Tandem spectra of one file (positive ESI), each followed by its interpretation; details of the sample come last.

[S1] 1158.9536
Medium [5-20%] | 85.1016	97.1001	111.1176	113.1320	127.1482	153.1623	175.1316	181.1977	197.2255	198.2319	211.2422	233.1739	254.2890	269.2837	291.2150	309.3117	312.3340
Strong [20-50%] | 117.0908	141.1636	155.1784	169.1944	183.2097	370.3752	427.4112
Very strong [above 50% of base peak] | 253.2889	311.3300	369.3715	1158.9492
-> Fragment formulas: 369.3715 C24H49O2+, 311.3300 C21H43O+. Best ion formula, uncertain: C63H132NO16+. Observed at 8.6 min.
Possible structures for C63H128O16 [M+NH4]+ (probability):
CCCCCCCCCCCCCCCCCCOC(C)COC(C)COC(C)COC(C)COC(C)COC(C)COC(C)COC(C)COC(C)COC(C)COC(C)COC(C)COC(C)COC(C)COC(C)CO (0.12)
CCCCCCCCCCCCCCCCCCOCC(C)OCC(C)OCC(C)OCC(C)OCC(C)OCC(C)OCC(C)OCC(C)OCC(C)OCC(C)OCC(C)OCC(C)OCC(C)OCC(C)OCC(C)O (in silico) (0.11)
not listed (0.77)

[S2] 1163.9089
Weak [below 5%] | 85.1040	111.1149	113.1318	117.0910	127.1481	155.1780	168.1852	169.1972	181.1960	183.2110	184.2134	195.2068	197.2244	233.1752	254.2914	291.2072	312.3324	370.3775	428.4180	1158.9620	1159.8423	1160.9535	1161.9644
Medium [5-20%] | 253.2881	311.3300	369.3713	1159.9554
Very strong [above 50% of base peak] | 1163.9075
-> Small ions: 127.1481 C9H19+, 113.1318 C8H17+. Observed at 8.8 min.

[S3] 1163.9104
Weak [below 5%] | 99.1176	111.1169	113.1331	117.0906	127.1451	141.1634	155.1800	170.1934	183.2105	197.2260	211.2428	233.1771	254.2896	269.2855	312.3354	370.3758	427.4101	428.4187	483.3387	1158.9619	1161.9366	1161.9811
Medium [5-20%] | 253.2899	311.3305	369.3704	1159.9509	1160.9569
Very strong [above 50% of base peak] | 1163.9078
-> Small ions: 155.1800 C11H23+, 141.1634 C10H21+, 113.1331 C8H17+, 111.1169 C8H15+, 99.1176 C7H15+. Observed at 8.8 min.

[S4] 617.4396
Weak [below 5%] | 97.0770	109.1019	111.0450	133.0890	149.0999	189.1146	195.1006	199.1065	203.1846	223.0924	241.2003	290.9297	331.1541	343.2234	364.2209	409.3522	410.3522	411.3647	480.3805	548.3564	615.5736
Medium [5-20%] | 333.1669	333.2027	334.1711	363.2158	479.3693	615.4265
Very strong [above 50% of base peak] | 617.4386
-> Small ions: 111.0450 C6H7O2+, 109.1019 C8H13+, 97.0770 C5H9N2+. Observed at 8.8 min.

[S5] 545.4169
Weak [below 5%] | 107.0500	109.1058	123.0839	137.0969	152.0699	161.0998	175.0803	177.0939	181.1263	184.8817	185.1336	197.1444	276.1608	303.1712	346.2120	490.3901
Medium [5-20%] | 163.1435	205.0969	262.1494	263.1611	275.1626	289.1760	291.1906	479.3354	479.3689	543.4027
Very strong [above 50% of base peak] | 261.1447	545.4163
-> Best ion formula, uncertain: C32H58NaO5+. This scan alone may not settle the call. Observed at 8.9 min.

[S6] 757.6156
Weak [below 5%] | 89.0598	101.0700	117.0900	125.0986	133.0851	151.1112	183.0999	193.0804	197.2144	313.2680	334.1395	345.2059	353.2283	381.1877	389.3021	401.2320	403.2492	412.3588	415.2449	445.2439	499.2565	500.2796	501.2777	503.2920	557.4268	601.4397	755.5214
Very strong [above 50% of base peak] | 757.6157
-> Best ion formula, uncertain: C42H86NaO9+. Another ion of the same compound would help confirm this. Observed at 8.9 min.

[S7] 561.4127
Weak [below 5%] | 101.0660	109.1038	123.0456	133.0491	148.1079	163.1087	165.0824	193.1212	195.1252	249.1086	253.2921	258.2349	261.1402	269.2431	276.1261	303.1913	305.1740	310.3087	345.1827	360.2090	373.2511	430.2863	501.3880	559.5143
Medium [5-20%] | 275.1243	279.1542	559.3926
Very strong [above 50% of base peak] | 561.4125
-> Best ion formula, uncertain: C32H58NaO6+. Another ion of the same compound would help confirm this. Observed at 8.9 min.

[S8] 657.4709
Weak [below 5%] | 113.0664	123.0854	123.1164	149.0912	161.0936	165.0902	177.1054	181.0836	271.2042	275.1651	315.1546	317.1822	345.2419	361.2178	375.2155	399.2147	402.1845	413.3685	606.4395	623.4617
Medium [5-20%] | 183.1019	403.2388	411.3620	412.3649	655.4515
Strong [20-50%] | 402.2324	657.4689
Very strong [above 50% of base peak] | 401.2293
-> Likely formula C38H66O7 ([M+Na]+, ion C38H66NaO7+). This scan alone may not settle the call. Observed at 9.0 min.

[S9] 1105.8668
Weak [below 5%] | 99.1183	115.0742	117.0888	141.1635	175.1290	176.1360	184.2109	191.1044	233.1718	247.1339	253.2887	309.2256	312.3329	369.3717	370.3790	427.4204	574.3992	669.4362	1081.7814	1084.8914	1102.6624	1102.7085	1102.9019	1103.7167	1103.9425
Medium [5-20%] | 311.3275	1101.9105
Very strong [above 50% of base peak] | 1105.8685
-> Best ion formula, uncertain: C60H122NaO15+. Another ion of the same compound would help confirm this. Observed at 9.0 min.

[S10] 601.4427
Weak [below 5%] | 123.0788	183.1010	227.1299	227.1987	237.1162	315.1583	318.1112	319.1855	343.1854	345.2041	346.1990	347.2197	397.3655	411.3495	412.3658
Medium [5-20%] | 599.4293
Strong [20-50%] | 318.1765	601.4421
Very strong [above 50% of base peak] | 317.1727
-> Best ion formula, uncertain: C37H61O6+. This scan alone may not settle the call. Observed at 9.0 min.

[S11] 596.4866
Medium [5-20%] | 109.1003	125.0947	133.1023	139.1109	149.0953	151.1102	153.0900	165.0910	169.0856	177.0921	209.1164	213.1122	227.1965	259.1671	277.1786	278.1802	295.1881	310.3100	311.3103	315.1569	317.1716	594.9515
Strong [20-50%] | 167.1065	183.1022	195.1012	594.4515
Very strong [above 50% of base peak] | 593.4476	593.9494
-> Composition C35H66NO6+; not identified further. This scan alone may not settle the call. Much of the strong signal is not assigned to this ion. Observed at 9.0 min.

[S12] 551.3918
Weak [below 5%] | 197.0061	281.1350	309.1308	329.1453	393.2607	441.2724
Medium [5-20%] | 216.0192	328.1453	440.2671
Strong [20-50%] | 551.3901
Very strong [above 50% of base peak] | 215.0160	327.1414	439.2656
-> Assigned ions: 439.2656 C22H40NaO7+, 327.1414 C14H24NaO7+, 215.0160 C6H8NaO7+. Likely formula C30H56O7 ([M+Na]+, ion C30H56NaO7+). Observed at 9.0 min.
Possible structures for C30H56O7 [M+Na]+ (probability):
tris(2-ethylhexyl) 2-hydroxypropane-1,2,3-tricarboxylate, CCCCC(CC)COC(=O)CC(O)(CC(=O)OCC(CC)CCCC)C(=O)OCC(CC)CCCC (0.10)
trioctan-3-yl 2-hydroxypropane-1,2,3-tricarboxylate, CCCCCC(CC)OC(=O)CC(O)(CC(=O)OC(CC)CCCCC)C(=O)OC(CC)CCCCC (0.07)
CC(C)(C)CC(C)(C)OC(=O)CC(O)(CC(=O)OC(C)(C)CC(C)(C)C)C(=O)OC(C)(C)CC(C)(C)C (0.06)
trioctan-4-yl 2-hydroxypropane-1,2,3-tricarboxylate, CCCCC(CCC)OC(=O)CC(O)(CC(=O)OC(CCC)CCCC)C(=O)OC(CCC)CCCC (0.05)
trioctan-2-yl 2-hydroxypropane-1,2,3-tricarboxylate, CCCCCCC(C)OC(=O)CC(O)(CC(=O)OC(C)CCCCCC)C(=O)OC(C)CCCCCC (0.04)
not listed (0.68)

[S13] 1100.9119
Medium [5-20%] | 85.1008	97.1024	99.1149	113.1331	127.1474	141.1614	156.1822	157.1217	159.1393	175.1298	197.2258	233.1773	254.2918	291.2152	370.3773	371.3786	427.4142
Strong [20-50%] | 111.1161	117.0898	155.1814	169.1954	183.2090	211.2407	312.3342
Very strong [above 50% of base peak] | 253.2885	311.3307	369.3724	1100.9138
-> Assigned ions: 369.3724 C24H49O2+, 311.3307 C21H43O+, 253.2885 C18H37+, 169.1954 C12H25+, 111.1161 C8H15+, 85.1008 C6H13+. Likely formula C60H122O15 ([M+NH4]+, ion C60H126NO15+). Observed at 9.0 min.
Possible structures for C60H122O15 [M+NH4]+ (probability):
CCCCCCCCCCCCCCCCCCOCC(C)OCC(C)OCC(C)OCC(C)OCC(C)OCC(C)OCC(C)OCC(C)OCC(C)OCC(C)OCC(C)OCC(C)OCC(C)OCC(C)O (in silico) (0.13)
CCCCCCCCCCCCCCCCCCOC(C)COC(C)COC(C)COC(C)COC(C)COC(C)COC(C)COC(C)COC(C)COC(C)COC(C)COC(C)COC(C)COC(C)CO (in silico) (0.04)
not listed (0.83)

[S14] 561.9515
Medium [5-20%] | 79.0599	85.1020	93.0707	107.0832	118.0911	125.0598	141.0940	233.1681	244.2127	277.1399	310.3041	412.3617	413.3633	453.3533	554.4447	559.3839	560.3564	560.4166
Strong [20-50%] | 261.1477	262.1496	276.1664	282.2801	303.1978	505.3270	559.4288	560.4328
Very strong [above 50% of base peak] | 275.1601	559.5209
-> Small ions: 93.0707 C7H9+, 85.1020 C6H13+. Observed at 9.0 min.

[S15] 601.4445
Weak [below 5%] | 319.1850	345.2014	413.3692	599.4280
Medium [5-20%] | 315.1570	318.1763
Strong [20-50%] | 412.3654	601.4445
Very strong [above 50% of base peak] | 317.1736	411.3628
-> Best ion formula, uncertain: C37H61O6+. This scan alone may not settle the call. Observed at 9.1 min.

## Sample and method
Sample origin: Homo sapiens
Acquired on: maXis
Sample: side: Right; material: hand skin swab; method: reverse phase C18, ESI positive, maXis Impact HD; time: clinic visit; clinical group: transplant recipients, chronic illness; extract: methanol 100%; treatment: immunosuppressant therapy after organ transplant
Study: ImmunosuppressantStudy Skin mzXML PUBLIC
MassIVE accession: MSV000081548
